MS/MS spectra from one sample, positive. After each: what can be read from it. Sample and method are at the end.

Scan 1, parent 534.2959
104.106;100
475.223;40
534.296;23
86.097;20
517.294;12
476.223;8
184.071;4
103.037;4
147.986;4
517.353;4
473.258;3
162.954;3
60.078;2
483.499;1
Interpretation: Mass differences fit C3H9N to 475.223. Fragments with one fitting formula: 104.106 C5H14NO+. Formula: undetermined. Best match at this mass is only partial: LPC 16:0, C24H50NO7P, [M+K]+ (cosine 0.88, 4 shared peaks). Observed at 302 s.

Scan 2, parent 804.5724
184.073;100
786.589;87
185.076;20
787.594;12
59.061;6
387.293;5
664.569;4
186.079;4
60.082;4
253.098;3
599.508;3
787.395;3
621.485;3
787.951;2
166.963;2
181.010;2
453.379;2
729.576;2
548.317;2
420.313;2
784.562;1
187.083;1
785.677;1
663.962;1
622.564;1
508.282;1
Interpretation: Tentatively the lipid PS 37:1 (C43H82NO10P, [M+H]+). Observed at 319 s.

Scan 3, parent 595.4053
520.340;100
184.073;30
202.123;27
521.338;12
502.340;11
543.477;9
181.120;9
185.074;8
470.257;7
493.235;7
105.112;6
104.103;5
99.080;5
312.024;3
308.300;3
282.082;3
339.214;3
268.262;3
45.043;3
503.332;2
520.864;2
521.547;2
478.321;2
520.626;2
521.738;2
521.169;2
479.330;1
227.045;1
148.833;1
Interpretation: Assigned ions: 520.340 C26H51NO7P+, 99.080 C6H11O+. Probably PC 21:1, C29H56NO8P, as [M+NH4]+. Observed at 371 s.

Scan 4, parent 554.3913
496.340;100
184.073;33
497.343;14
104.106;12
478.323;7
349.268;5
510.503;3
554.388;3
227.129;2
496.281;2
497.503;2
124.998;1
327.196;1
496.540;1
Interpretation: Assigned ions: 496.340 C24H51NO7P+, 104.106 C5H14NO+. Best ion formula, uncertain: C26H57N3O7P+. Observed at 306 s.

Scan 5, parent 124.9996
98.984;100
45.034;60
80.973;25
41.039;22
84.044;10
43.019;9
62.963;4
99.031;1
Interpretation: Mass differences fit HPO3 to 45.034. Fragment formulas: 98.984 H4O4P+, 80.973 H2O3P+, 45.034 C2H5O+. C2H6O4P+; most likely C2H5O4P as [M+H]+. No structure assigned. Observed at 311 s.
Ranked candidates: O=P1(O)OCCO1 as [M+H]+ (22%); 2-Hydroxyethyl phosphate, O=P(O)(O)OCCO as [M+H-H2O]+ (8%); something else (70%)

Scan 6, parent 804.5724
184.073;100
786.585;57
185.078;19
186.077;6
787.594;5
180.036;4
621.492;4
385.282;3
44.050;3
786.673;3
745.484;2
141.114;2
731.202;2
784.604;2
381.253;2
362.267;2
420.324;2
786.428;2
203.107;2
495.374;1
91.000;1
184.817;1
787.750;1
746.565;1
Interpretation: Tentatively the lipid PS 37:1 (C43H82NO10P, [M+H]+). Observed at 313 s.

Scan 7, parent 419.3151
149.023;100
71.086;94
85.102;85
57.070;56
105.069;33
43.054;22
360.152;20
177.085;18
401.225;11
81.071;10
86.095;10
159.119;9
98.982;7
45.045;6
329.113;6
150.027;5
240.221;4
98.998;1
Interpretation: Best ion formula, uncertain: C26H43O4+. The call may need more than this one scan. Observed at 339 s.

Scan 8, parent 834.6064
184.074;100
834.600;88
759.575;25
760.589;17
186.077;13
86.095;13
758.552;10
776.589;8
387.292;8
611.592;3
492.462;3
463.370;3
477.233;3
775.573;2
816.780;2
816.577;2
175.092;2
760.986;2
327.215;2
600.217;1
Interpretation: Mass differences fit C2H5NO2 to 759.575. Fragments with one fitting formula: 86.095 C5H12N+. Formula: undetermined. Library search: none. Observed at 370 s.

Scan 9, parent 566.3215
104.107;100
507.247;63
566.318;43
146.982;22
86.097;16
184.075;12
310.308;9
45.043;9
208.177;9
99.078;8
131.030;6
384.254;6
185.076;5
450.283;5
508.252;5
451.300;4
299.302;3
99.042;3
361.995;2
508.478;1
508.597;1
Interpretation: Mass differences fit C3H9N to 507.247. Fragments: 507.247 C25H41NaO7P+, 104.107 C5H14NO+. Tentatively the lipid LPC 20:4 (C28H50NO7P, [M+Na]+). Observed at 360 s.

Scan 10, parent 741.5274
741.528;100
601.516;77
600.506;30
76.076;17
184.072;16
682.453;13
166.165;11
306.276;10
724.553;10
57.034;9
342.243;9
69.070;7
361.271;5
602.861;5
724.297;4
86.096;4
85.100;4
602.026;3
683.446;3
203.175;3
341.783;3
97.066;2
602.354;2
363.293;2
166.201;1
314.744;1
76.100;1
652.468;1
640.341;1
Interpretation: Mass differences fit C3H9N to 682.453, C2H8NO4P to 600.506. Best ion formula, uncertain: C41H75NO8P+. The selected precursor is its M+1 isotope peak. Observed at 348 s.

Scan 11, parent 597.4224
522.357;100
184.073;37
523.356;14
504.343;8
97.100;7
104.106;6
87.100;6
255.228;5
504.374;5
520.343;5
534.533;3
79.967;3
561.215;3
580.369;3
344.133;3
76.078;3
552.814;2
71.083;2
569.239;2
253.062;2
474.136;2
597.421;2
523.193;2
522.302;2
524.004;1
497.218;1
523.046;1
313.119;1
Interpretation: Peaks explained: 504.343 C26H51NO6P+, 104.106 C5H14NO+, 97.100 C7H13+. Best ion formula, uncertain: C29H62N2O8P+. Observed at 346 s.

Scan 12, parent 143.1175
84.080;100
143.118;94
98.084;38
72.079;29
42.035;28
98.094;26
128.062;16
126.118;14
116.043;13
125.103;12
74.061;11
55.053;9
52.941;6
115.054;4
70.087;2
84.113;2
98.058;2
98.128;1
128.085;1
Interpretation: Assigned ions: 84.080 C5H10N+, 55.053 C4H7+. C7H15N2O+; most likely C7H14N2O as [M+H]+. No structure assigned. Observed at 340 s.

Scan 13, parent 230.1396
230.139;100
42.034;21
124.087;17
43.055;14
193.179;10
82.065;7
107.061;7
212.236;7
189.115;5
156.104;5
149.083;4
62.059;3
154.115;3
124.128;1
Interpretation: Best ion formula, uncertain: C12H16N5+. The call may need more than this one scan. Observed at 364 s.

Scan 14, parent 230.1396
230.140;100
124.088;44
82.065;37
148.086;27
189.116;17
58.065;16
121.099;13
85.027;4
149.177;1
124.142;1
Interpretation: Ion formula C12H16N5+; adduct and structure open. This scan alone may not settle the call. Observed at 321 s.

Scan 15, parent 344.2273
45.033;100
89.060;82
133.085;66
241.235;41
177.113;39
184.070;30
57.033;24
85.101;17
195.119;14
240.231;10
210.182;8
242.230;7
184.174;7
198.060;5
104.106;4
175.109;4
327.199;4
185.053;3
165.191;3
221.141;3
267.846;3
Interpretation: Fragments with one fitting formula: 89.060 C4H9O2+, 57.033 C3H5O+, 45.033 C2H5O+. Formula: undetermined. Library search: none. Observed at 344 s.

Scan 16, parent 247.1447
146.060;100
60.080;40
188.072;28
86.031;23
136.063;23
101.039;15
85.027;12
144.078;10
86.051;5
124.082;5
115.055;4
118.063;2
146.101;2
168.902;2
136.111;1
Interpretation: Mass differences fit C3H9N to 188.072. Fragments with one fitting formula: 60.080 C3H10N+. Formula candidates: C14H19N2O2+ 0.29. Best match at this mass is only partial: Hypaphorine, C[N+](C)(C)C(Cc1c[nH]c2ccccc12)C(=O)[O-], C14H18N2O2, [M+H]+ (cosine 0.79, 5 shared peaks). Observed at 312 s.

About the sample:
Source: Homo sapiens
Acquired on: 6545 Q-TOF LC/MS
This injection: dose: 10 uL injection
Project: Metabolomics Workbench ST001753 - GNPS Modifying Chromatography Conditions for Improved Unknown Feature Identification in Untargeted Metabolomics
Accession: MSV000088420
